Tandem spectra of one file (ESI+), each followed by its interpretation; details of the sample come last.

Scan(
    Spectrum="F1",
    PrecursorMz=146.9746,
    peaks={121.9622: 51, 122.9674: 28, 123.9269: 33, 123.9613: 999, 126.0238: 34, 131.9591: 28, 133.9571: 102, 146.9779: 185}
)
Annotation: Likely inorganic or metal-containing ion. Retention 6.2 min.

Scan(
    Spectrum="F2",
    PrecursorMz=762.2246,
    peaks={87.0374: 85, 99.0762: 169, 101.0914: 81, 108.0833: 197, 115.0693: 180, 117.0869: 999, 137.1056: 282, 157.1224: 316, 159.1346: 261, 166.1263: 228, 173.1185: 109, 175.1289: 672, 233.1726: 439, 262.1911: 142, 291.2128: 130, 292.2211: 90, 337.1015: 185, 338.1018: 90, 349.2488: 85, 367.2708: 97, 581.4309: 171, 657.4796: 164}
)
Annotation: No confident match or formula. Retention 6.0 min.

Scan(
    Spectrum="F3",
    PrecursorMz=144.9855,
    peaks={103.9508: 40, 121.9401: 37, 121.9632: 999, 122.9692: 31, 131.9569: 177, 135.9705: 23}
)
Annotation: Ion formula probably C5H2N2NaS+. Much of the strong signal is not assigned to this ion. Retention 5.8 min.

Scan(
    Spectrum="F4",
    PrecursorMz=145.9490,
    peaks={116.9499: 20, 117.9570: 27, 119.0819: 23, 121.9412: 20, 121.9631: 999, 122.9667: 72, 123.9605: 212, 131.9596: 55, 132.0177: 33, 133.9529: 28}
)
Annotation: Likely inorganic or metal-containing ion. Retention 7.1 min.

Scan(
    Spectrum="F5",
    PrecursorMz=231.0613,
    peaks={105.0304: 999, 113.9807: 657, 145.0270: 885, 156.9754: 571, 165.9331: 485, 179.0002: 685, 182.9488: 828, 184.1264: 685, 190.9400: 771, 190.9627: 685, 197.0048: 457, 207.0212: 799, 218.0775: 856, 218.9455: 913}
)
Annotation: Ion formula probably C8H11N2O6+. This ion alone may not settle the call. Much of the strong signal is not assigned to this ion. Retention 0.8 min.

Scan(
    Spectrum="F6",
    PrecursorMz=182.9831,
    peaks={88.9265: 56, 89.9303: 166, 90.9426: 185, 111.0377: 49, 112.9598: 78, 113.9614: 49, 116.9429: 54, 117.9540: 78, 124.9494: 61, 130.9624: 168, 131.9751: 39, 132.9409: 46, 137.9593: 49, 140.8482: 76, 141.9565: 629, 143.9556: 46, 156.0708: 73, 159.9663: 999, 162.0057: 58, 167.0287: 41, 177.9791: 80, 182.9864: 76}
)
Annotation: Likely inorganic or metal-containing ion. Retention 1.6 min.

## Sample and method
Sample origin: Homo sapiens
Mass spectrometer: maXis
Run type: standard
Data set: DrugMetabolism
